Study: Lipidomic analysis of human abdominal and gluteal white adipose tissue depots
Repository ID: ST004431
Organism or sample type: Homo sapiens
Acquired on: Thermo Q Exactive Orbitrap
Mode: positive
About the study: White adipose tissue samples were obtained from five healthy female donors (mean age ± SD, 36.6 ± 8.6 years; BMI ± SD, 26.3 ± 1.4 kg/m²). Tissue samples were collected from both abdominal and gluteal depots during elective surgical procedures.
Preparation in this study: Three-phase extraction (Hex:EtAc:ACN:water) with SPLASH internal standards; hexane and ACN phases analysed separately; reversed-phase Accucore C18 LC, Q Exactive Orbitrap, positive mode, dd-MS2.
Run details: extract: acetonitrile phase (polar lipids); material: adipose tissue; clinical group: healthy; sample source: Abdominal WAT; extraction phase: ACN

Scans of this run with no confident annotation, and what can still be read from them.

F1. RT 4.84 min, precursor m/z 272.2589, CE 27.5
272.259 100 C16H34NO2+ (precursor)
104.071 19 C4H10NO2+
58.066 11 C3H8N+
57.071 5 C4H9+
71.086 4 C5H11+
254.248 4 C16H32NO+ (H2O lost)
96.966 3
212.165 2
96.962 2
85.102 2 C6H13+
90.977 2
123.117 1 C9H15+
237.186 1
90.056 1 C3H8NO2+
95.086 1 C7H11+
228.796 1
110.105 1
140.143 1
123.081 1
81.071 1
195.138 1
237.113 1
162.136 1
124.828 1
173.924 1
-> [M+H]+ of C16H33NO2; a weak lead is 2-(Dodecyldimethylammonio)acetate, CCCCCCCCCCCC[N+](C)(C)CC(=O)[O-] or something close to it.
Ranked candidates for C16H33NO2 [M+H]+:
- 67% 2-(Dodecyldimethylammonio)acetate, CCCCCCCCCCCC[N+](C)(C)CC(=O)[O-]
- 33% not listed

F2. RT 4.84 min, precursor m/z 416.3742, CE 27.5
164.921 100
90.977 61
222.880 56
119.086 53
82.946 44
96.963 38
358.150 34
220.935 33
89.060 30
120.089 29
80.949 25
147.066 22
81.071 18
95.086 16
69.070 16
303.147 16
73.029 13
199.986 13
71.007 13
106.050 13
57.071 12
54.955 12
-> Tentative composition C24H50NO4+. Much of the strong signal is not assigned to this ion.

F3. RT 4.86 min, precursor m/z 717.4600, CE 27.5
191.143 100 C13H19O+
135.081 18 C9H11O+
149.096 9 C10H13O+
163.148 6 C12H19+
-> [M+NH4]+ of C42H57N3O6, probably Antioxidant TH-1790, Cc1cc(C(C)(C)C)c(O)c(C)c1Cn1c(=O)n(Cc2c(C)cc(C(C)(C)C)c(O)c2C)c(=O)n(Cc2c(C)cc(C(C)(C)C)c(O)c2C)c1=O.
Ranked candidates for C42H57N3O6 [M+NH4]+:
- 82% Antioxidant TH-1790, Cc1cc(C(C)(C)C)c(O)c(C)c1Cn1c(=O)n(Cc2c(C)cc(C(C)(C)C)c(O)c2C)c(=O)n(Cc2c(C)cc(C(C)(C)C)c(O)c2C)c1=O
- 18% not listed

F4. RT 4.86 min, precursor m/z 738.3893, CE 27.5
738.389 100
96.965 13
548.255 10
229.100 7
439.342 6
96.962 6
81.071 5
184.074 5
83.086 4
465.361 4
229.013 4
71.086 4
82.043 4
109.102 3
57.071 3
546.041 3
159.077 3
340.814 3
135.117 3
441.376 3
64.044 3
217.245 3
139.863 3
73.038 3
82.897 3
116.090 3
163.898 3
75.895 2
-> Small ions: 159.077 C6H11N2O3+, 135.117 C10H15+, 109.102 C8H13+, 83.086 C6H11+, 81.071 C6H9+, 71.086 C5H11+.

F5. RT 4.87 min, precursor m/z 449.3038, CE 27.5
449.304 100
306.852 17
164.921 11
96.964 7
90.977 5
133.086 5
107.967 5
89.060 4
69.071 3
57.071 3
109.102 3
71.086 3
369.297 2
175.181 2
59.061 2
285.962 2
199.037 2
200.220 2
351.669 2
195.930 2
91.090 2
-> Small ions: 133.086 C6H13O3+, 109.102 C8H13+, 89.060 C4H9O2+, 71.086 C5H11+, 69.071 C5H9+.

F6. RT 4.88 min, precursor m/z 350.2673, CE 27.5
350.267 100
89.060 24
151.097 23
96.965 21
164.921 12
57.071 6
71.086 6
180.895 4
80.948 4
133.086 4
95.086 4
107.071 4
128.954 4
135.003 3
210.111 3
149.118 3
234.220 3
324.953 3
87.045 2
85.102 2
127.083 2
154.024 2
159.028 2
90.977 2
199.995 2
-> Small ions: 149.118 C7H17O3+, 133.086 C6H13O3+, 107.071 C4H11O3+, 95.086 C7H11+, 89.060 C4H9O2+, 87.045 C4H7O2+, 85.102 C6H13+, 71.086 C5H11+.

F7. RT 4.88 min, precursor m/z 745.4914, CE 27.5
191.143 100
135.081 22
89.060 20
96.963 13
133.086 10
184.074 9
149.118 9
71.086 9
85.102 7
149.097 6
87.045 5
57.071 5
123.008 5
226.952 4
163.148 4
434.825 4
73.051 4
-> Small ions: 149.118 C7H17O3+, 149.097 C10H13O+, 135.081 C9H11O+, 133.086 C6H13O3+, 89.060 C4H9O2+, 85.102 C6H13+. Ranked ion formulas (unconfirmed): C43H69O10+ (score 0.23, explains 73%); C35H75N2O10P2+ (score 0.18, explains 77%).

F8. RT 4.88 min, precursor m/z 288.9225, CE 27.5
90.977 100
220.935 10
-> Reads as inorganic or metal-containing ion.

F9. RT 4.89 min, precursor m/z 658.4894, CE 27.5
340.322 100 C21H42NO2+
123.117 16 C9H15+
283.264 14 C18H35O2+
89.060 12
658.490 12 C36H68NO9+ (precursor)
133.086 8
102.092 8
366.337 5
219.087 4
71.086 3
57.071 3
81.071 3
137.081 3
300.291 3
149.118 3
177.113 2
96.966 2
84.082 2
-> Tentative composition C36H68NO9+. The call may need more than this one scan.

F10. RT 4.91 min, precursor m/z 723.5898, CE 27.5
102.092 100 C5H12NO+
340.322 59 C21H42NO2+
723.589 25 C42H79N2O7+ (precursor)
123.117 13 C9H15+
302.197 10 C15H28NO5+
283.264 6 C18H35O2+
84.082 5 C5H10N+
128.107 5 C7H14NO+
184.170 4 C11H22NO+
540.428 3
366.337 3
58.066 2
-> Tentative composition C42H79N2O7+.

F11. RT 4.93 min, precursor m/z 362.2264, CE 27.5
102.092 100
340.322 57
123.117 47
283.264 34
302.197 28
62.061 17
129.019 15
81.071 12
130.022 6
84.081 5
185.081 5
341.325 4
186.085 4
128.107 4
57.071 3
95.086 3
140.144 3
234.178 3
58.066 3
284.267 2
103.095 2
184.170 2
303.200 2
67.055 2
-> Ion formula C18H33O7+; adduct and structure open. What was isolated is the M+1 isotope of that ion. The spectrum may be mixed.

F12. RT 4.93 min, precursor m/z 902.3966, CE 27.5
119.086 100 C9H11+
689.244 50
767.291 36 C44H49O8P2+
807.322 35 C47H53O8P2+ (C6H9N lost)
649.213 33
885.369 29 C53H59O8P2+ (NH3 lost)
91.055 20 C7H7+
571.166 17
729.275 12 C41H47O8P2+
377.055 7
611.197 7 C32H37O8P2+
83.050 6 C5H7O+
495.134 5 C23H29O8P2+
531.134 3
455.104 3
-> Tentative composition C53H62NO8P2+. Another ion of the same compound would help confirm this.

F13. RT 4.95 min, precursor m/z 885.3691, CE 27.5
119.086 100 C9H11+
689.244 31 C38H43O8P2+
649.213 22 C35H39O8P2+
91.055 20 C7H7+
571.166 14 C29H33O8P2+
767.291 14 C44H49O8P2+
807.322 14 C47H53O8P2+ (C6H6 lost)
729.275 9 C41H47O8P2+
377.055 8 C14H19O8P2+
83.050 7 C5H7O+
611.197 6 C32H37O8P2+
885.369 5 C53H59O8P2+ (precursor)
495.134 3
531.134 3
455.103 3
493.118 2
-> Tentatively CC(C)(c1ccccc1)c1ccc(OP2(=O)OCC3(CO2)COP(=O)(Oc2ccc(C(C)(C)c4ccccc4)cc2C(C)(C)c2ccccc2)OC3)c(C(C)(C)c2ccccc2)c1 (C53H58O8P2, [M+H]+).
Ranked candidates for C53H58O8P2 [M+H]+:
- 57% CC(C)(c1ccccc1)c1ccc(OP2(=O)OCC3(CO2)COP(=O)(Oc2ccc(C(C)(C)c4ccccc4)cc2C(C)(C)c2ccccc2)OC3)c(C(C)(C)c2ccccc2)c1
- 43% not listed

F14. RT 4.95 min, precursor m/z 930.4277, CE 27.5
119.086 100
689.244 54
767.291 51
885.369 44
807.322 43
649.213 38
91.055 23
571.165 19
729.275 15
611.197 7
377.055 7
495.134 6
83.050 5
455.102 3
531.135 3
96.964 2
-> Small ions: 119.086 C9H11+, 91.055 C7H7+, 83.050 C5H7O+.

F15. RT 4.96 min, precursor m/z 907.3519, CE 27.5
907.351 100 C53H58NaO8P2+ (precursor)
515.198 3
96.966 1
95.086 1 C7H11+
-> Tentatively CC(C)(c1ccccc1)c1ccc(OP2(=O)OCC3(CO2)COP(=O)(Oc2ccc(C(C)(C)c4ccccc4)cc2C(C)(C)c2ccccc2)OC3)c(C(C)(C)c2ccccc2)c1 (C53H58O8P2, [M+Na]+). Another ion of the same compound would help confirm this.

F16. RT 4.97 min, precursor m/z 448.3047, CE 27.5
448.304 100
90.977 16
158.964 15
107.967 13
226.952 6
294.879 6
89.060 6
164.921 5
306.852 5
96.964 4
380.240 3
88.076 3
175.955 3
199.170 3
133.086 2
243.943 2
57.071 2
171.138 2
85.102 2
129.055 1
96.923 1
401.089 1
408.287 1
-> Small ions: 171.138 C10H19O2+, 133.086 C6H13O3+, 129.055 C6H9O3+, 89.060 C4H9O2+, 88.076 C4H10NO+, 85.102 C6H13+.

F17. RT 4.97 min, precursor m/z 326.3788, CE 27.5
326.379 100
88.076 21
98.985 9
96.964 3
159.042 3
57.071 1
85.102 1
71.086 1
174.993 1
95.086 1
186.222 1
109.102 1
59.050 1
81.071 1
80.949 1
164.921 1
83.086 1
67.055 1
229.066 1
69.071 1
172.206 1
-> Tentative composition C22H48N+.

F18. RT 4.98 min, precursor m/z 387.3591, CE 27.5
86.061 100 C4H8NO+
104.071 31 C4H10NO2+
164.921 24
331.130 20
107.967 17
80.949 15
96.963 13
90.977 13
96.966 11
175.015 8
302.332 7
81.070 7 C6H9+
272.098 7
83.086 7 C6H11+
62.983 7
107.086 7 C8H11+
86.093 6
109.026 6
57.071 6 C4H9+
60.974 6
135.924 6
92.058 5
-> [M+NH4]+ of C22H43NO3; a weak lead is N-Stearoyl GABA, CCCCCCCCCCCCCCCCCC(=O)NCCCC(=O)O or something close to it.
Ranked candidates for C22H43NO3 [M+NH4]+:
- 63% N-Stearoyl GABA, CCCCCCCCCCCCCCCCCC(=O)NCCCC(=O)O
- 37% not listed

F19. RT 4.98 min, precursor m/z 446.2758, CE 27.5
129.055 100 C6H9O3+
211.133 64 C12H19O3+
147.066 62 C6H11O4+
229.144 60 C12H21O4+
201.113 59 C10H17O4+
83.086 51 C6H11+
111.044 38 C6H7O2+
183.102 38 C10H15O3+
310.310 37
164.921 31
283.191 27 C16H27O4+
101.060 24 C5H9O2+
171.102 20 C9H15O3+
141.091 18 C8H13O2+
224.876 17
96.965 16
55.055 15 C4H7+
71.050 14 C4H7O+
89.060 13 C4H9O2+
313.274 12 C19H37O3+
232.908 10
133.086 10 C6H13O3+
81.071 10 C6H9+
289.202 9 C15H29O5+
429.250 9 C22H37O8+ (NH3 lost)
165.091 8 C10H13O2+
189.112 8 C9H17O4+
103.039 8 C4H7O3+
-> C22H40NO8+; most likely C22H36O8 as [M+NH4]+. No structure assigned.
Ranked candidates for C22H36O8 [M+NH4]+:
- 9% O=C1CCCCC(=O)OCCCCOC(=O)CCCCC(=O)OCCCCCCO1 (in silico)
- 4% CC1(C)COC(=O)CCCCC(=O)OCC(C)(C)COC(=O)CCCCC(=O)OC1
- 3% O=C1CCCCCCC(=O)OCCCCOC(=O)CCCCC(=O)OCCCCO1 (in silico)
- 84% not listed
